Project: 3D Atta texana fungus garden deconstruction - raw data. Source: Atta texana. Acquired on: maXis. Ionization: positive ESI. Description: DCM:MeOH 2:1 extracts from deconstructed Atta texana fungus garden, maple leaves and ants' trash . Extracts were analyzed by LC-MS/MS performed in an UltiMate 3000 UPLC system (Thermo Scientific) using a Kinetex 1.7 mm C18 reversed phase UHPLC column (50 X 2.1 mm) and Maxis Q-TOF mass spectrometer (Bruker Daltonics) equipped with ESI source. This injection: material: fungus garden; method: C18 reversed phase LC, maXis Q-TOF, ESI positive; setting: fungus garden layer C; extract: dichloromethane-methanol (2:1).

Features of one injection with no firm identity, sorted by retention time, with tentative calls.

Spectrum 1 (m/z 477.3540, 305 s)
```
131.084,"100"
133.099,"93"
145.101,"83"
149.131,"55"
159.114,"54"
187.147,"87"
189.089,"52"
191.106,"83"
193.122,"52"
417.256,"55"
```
Ion formula probably C29H49O5+. This scan alone may not settle the call.

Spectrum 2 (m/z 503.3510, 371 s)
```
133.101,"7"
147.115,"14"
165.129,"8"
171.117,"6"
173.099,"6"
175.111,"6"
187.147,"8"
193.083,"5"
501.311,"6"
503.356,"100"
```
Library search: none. No confident formula. Low-mass fragments fit 171.117 C13H15+.

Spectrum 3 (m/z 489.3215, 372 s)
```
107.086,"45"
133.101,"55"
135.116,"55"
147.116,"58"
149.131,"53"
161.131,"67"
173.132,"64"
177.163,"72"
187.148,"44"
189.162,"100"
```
The ion is C29H45O6+. This scan alone may not settle the call. (p = 0.94).
Fragment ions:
- 107.086 = C8H11+
- 135.116 = C10H15+
- 147.116 = C11H15+
- 149.131 = C11H17+
- 173.132 = C13H17+
- 177.163 = C13H21+
- 187.148 = C14H19+

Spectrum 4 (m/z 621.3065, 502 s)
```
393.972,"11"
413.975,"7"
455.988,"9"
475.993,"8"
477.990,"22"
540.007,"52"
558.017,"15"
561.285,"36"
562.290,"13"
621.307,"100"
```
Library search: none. No confident formula. Precursor loses C2H4O2 to 561.285.

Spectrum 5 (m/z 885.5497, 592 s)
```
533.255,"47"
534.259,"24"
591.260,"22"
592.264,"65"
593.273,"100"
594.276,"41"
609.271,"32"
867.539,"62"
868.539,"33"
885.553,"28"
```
Ion formula probably C55H73N4O6+. This scan alone may not settle the call. (p = 0.82).
Fragment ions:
- 533.255 = C33H33N4O3+
- 534.259 = C30H36N3O6+
- 591.260 = C35H35N4O5+
- 593.273 = C35H37N4O5+
- 609.271 = C35H37N4O6+
- 867.539 = C55H71N4O5+ loss of H2O
- 885.553 = C55H73N4O6+ (precursor)

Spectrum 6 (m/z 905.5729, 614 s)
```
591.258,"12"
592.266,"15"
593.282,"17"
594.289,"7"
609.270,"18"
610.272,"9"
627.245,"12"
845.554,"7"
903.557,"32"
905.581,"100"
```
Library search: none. No confident formula. Precursor loses C2H4O2 to 845.554.

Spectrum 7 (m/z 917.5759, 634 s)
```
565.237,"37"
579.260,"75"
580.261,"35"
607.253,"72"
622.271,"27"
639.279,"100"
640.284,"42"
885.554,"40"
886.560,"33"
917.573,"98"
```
Ion formula probably C56H77N4O7+. (p = 0.58).
Fragment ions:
- 579.260 = C34H35N4O5+
- 607.253 = C35H35N4O6+
- 639.279 = C36H39N4O7+
- 885.554 = C55H73N4O6+ loss of CH4O
- 886.560 = C55H74N4O6+•
- 917.573 = C56H77N4O7+ (precursor)
Ranked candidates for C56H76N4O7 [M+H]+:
- C=Cc1c(C)c2cc3nc(c4c5nc(cc6[nH]c(cc1[nH]2)c(C)c6CC)C(C)=C5C(=O)OC4(OC)C(=O)OC)C(CCC(=O)OCC=C(C)CCCC(C)CCCC(C)CCCC(C)C)C3C: 14%
- C=Cc1c2[nH]c(c1C)C=C1N=C(C(=C(O)C(=O)OC)C3=NC(=CC4=NC(=C2)C(C)=C4CC)C(C)=C3C(=O)OC)C(CCC(=O)OCC=C(C)CCCC(C)CCCC(C)CCCC(C)C)C1C: 5%
- none of these: 81%

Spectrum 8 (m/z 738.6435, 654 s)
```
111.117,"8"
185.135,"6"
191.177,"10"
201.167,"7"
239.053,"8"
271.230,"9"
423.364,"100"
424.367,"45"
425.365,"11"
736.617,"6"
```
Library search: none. No confident formula. Low-mass fragments fit 111.117 C8H15+.
